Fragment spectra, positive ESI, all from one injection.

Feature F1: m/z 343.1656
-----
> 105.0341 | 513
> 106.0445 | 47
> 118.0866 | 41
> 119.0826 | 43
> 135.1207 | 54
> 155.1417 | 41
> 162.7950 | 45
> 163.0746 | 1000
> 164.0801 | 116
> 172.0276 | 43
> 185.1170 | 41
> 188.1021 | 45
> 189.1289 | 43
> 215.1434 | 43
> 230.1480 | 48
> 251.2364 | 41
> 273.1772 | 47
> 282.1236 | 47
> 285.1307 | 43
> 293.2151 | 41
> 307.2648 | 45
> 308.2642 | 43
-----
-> Tentative composition C19H23N2O4+. (p = 0.73). Retention 419 s.
Peak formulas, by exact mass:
- 215.1434 C15H19O+
- 185.1170 C10H17O3+
- 163.0746 C10H11O2+
- 119.0826 C4H11N2O2+
- 118.0866 C5H12NO2+
- 105.0341 C7H5O+

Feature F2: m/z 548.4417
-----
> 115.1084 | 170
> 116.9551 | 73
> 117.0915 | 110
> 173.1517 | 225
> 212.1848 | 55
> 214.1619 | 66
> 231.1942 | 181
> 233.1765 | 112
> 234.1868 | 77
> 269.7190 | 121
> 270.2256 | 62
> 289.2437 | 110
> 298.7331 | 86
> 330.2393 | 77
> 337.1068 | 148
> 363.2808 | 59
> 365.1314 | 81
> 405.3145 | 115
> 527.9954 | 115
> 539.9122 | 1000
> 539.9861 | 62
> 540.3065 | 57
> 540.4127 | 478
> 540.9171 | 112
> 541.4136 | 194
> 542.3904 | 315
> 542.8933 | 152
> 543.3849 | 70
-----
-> Tentative composition C30H60NO7+. What was isolated is the M+2 isotope of that ion. Retention 511 s.

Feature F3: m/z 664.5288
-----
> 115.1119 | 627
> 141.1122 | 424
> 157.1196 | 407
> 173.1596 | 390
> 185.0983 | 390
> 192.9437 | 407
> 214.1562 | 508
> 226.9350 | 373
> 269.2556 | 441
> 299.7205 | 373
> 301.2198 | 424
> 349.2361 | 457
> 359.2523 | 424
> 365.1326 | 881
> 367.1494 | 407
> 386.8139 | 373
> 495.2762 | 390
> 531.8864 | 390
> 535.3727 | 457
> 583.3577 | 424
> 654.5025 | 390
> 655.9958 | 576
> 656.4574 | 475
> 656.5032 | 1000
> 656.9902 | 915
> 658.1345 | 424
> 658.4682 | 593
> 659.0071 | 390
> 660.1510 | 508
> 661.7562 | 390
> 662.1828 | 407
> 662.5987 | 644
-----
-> Tentative composition C36H74NO9+. A better scan would help confirm this. Retention 557 s.

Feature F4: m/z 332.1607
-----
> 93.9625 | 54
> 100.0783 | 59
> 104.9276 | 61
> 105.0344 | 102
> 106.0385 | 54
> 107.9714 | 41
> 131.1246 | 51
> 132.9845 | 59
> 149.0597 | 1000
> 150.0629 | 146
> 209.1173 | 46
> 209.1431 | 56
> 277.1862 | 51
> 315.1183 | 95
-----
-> Likely formula C16H23ClO4 ([M+NH4]+, ion C16H27ClNO4+). A better scan would help confirm this. (p = 0.82). Retention 572 s.
Peak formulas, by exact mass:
- 209.1173 C12H17O3+
- 149.0597 C9H9O2+
- 105.0344 C7H5O+
Possible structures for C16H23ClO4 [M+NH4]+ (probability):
- 17% O=C(OCCOCCOCCCCCCl)c1ccccc1 (in silico)
- 83% other

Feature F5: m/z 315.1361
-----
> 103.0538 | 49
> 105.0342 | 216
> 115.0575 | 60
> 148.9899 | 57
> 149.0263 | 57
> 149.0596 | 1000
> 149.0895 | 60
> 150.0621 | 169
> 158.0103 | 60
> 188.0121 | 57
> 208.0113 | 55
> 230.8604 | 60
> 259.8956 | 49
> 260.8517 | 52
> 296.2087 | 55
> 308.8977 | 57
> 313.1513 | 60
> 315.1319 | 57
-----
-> Tentative composition C16H24ClO4+. Another ion of the same compound would help confirm this. (p = 0.74). Retention 601 s.
Peak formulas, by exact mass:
- 315.1319 precursor
- 149.0596 C9H9O2+
- 105.0342 C7H5O+
- 103.0538 C8H7+

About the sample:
Organism: Homo sapiens
Acquired on: maXis
Material: skin swab
Project: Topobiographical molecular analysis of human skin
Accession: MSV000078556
